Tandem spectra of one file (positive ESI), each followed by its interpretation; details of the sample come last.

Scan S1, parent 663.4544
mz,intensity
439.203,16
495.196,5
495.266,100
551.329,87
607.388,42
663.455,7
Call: Likely Tris(2,4-di-tert-butylphenyl)phosphate, CC(C)(C)c1ccc(OP(=O)(Oc2ccc(C(C)(C)C)cc2C(C)(C)C)Oc2ccc(C(C)(C)C)cc2C(C)(C)C)c(C(C)(C)C)c1 (C42H63O4P, [M+H]+). Class: Organic phosphoric acids and derivatives. Estimated probability 0.80.
Chance of each structure for C42H63O4P [M+H]+: Tris(2,4-di-tert-butylphenyl)phosphate, CC(C)(C)c1ccc(OP(=O)(Oc2ccc(C(C)(C)C)cc2C(C)(C)C)Oc2ccc(C(C)(C)C)cc2C(C)(C)C)c(C(C)(C)C)c1, p=0.80 | tris(3,5-ditert-butylphenyl) phosphate, CC(C)(C)c1cc(OP(=O)(Oc2cc(C(C)(C)C)cc(C(C)(C)C)c2)Oc2cc(C(C)(C)C)cc(C(C)(C)C)c2)cc(C(C)(C)C)c1, p=0.04 | none of these, p=0.16
Peak assignments: 663.455 = precursor | 551.329 = C34H48O4P+ (loss of C8H16) | 495.266 = C30H40O4P+ (loss of C12H24) | 439.203 = C26H32O4P+

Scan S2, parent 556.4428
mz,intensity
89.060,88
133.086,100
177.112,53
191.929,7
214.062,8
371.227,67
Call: Likely Octaethylene glycol monododecyl ether, CCCCCCCCCCCCOCCOCCOCCOCCOCCOCCOCCOCCO or a close isomer (C28H58O9, [M+NH4]+). Class: Organooxygen compounds. Estimated probability 0.75.
Chance of each structure for C28H58O9 [M+NH4]+: Octaethylene glycol monododecyl ether, CCCCCCCCCCCCOCCOCCOCCOCCOCCOCCOCCOCCO, p=0.75 | none of these, p=0.25
Peak assignments: 371.227 = C16H35O9+ (loss of C12H27N) | 177.112 = C8H17O4+ | 133.086 = C6H13O3+ | 89.060 = C4H9O2+

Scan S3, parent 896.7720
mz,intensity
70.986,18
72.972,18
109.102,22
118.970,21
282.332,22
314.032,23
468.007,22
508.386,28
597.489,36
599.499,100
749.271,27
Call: The ion is C57H102NO6+.

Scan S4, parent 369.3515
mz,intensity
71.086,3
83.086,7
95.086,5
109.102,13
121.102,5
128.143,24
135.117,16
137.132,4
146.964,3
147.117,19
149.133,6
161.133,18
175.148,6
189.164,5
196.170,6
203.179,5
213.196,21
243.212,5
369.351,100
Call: The ion is C27H45+. Class: Steroids and steroid derivatives. Estimated probability 1.00.
Peak assignments: 369.351 = precursor | 203.179 = C15H23+ (loss of C12H22) | 189.164 = C14H21+ (loss of C13H24) | 175.148 = C13H19+ (loss of C14H26) | 161.133 = C12H17+ | 149.133 = C11H17+ | 147.117 = C11H15+ | 137.132 = C10H17+ | 135.117 = C10H15+ | 121.102 = C9H13+ | 109.102 = C8H13+ | 95.086 = C7H11+ | 83.086 = C6H11+ | 71.086 = C5H11+

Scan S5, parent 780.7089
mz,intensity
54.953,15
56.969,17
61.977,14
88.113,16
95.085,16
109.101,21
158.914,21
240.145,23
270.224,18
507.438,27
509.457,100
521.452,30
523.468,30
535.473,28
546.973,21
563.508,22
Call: The ion is C48H94NO6+.

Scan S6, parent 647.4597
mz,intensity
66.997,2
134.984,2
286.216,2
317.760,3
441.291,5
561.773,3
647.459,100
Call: Best ion formula, uncertain: C42H64O3P+. A better scan would help confirm this.

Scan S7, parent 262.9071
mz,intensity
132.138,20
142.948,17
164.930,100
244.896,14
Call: Likely inorganic or metal-containing ion. Estimated probability 0.80.

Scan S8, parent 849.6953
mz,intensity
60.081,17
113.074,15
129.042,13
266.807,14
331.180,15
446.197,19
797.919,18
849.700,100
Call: The ion is C53H94NaO6+. This ion alone may not settle the call.

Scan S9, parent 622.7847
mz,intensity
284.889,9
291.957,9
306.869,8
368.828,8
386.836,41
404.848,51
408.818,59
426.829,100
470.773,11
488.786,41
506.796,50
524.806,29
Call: Likely inorganic or metal-containing ion. Estimated probability 0.80.

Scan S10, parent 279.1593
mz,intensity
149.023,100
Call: Tentatively MEHP, CCCCC(CC)COC(=O)c1ccccc1C(=O)O (C16H22O4, [M+H]+). Class: Benzene and substituted derivatives. Estimated probability 0.65.
Chance of each structure for C16H22O4 [M+H]+: MEHP, CCCCC(CC)COC(=O)c1ccccc1C(=O)O, p=0.65 | Octyl hydrogen phthalate, CCCCCCCCOC(=O)c1ccccc1C(=O)O, p=0.04 | none of these, p=0.31
Peak assignments: 149.023 = C8H5O3+ (loss of C8H18O)

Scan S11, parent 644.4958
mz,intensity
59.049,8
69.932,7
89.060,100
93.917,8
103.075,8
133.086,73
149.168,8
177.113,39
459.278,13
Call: C32H70NO11+; most likely C32H66O11 as [M+NH4]+. No structure assigned. Class: Organooxygen compounds. Estimated probability 0.87.
Chance of each structure for C32H66O11 [M+NH4]+: CCCCCCCCCCCCOCCOCCOCCOCCOCCOCCOCCOCCOCCOCCO, p=0.37 | CC(C)CC(C)CC(CC(C)C)OCCOCCOCCOCCOCCOCCOCCOCCOCCOCCO, p=0.06 | CCCCCCCCCCC(C)OCCOCCOCCOCCOCCOCCOCCOCCOCCOCCO (in silico), p=0.04 | none of these, p=0.53
Peak assignments: 177.113 = C8H17O4+ | 133.086 = C6H13O3+ | 103.075 = C5H11O2+ | 89.060 = C4H9O2+ | 59.049 = C3H7O+

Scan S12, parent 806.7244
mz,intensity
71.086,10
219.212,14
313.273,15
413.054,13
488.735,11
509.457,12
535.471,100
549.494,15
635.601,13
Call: Best ion formula, uncertain: C50H96NO6+.
Peak assignments: 635.601 = C41H79O4+ (loss of C9H17NO2) | 535.471 = C34H63O4+ | 509.457 = C32H61O4+ | 313.273 = C19H37O3+ | 219.212 = C16H27+ | 71.086 = C5H11+

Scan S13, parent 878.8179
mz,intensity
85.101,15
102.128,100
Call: Best ion formula, uncertain: C55H108NO6+. Estimated probability 0.81.
Peak assignments: 85.101 = C6H13+

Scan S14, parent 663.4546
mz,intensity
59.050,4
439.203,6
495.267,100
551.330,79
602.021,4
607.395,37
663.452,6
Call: Likely Tris(2,4-di-tert-butylphenyl)phosphate, CC(C)(C)c1ccc(OP(=O)(Oc2ccc(C(C)(C)C)cc2C(C)(C)C)Oc2ccc(C(C)(C)C)cc2C(C)(C)C)c(C(C)(C)C)c1 (C42H63O4P, [M+H]+). Class: Organic phosphoric acids and derivatives. Estimated probability 0.79.
Chance of each structure for C42H63O4P [M+H]+: Tris(2,4-di-tert-butylphenyl)phosphate, CC(C)(C)c1ccc(OP(=O)(Oc2ccc(C(C)(C)C)cc2C(C)(C)C)Oc2ccc(C(C)(C)C)cc2C(C)(C)C)c(C(C)(C)C)c1, p=0.79 | tris(3,5-ditert-butylphenyl) phosphate, CC(C)(C)c1cc(OP(=O)(Oc2cc(C(C)(C)C)cc(C(C)(C)C)c2)Oc2cc(C(C)(C)C)cc(C(C)(C)C)c2)cc(C(C)(C)C)c1, p=0.04 | none of these, p=0.17
Peak assignments: 663.452 = precursor | 551.330 = C34H48O4P+ (loss of C8H16) | 495.267 = C30H40O4P+ (loss of C12H24) | 439.203 = C26H32O4P+ | 59.050 = C3H7O+

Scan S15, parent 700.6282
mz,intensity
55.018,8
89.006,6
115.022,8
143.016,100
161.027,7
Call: Best ion formula, uncertain: C42H86NO4S+. Estimated probability 0.58.
Chance of each structure for C42H82O4S [M+NH4]+: CC(C)CCCCCCCCCCCCCCCOC(=O)CCSCCC(=O)OCCCCCCCCCCCCCCCC(C)C, p=0.20 | octadecyl 3-(3-octadecoxy-3-oxopropyl)sulfanylpropanoate, CCCCCCCCCCCCCCCCCCOC(=O)CCSCCC(=O)OCCCCCCCCCCCCCCCCCC, p=0.11 | CCCCCCCCC(CCCCCCCC)COC(=O)CCSCCC(=O)OCC(CCCCCCCC)CCCCCCCC, p=0.07 | none of these, p=0.62
Peak assignments: 161.027 = C6H9O3S+ | 143.016 = C6H7O2S+ | 115.022 = C5H7OS+ | 89.006 = C3H5OS+ | 55.018 = C3H3O+

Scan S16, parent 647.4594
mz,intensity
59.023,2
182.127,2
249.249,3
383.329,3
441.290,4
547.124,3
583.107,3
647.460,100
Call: Best ion formula, uncertain: C42H64O3P+.

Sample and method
Sample origin: Homo sapiens
Instrument: Thermo Q Exactive Orbitrap
Sample metadata: extract: butanol-methanol 1:1; genotype: wild type control; strain: 22Rv1; material: prostate cancer cells; chromatography: Reversed phase; Acquity CSH C18 (100 x 2.1mm, 1.7um); condition: 22rv1_CTL
Data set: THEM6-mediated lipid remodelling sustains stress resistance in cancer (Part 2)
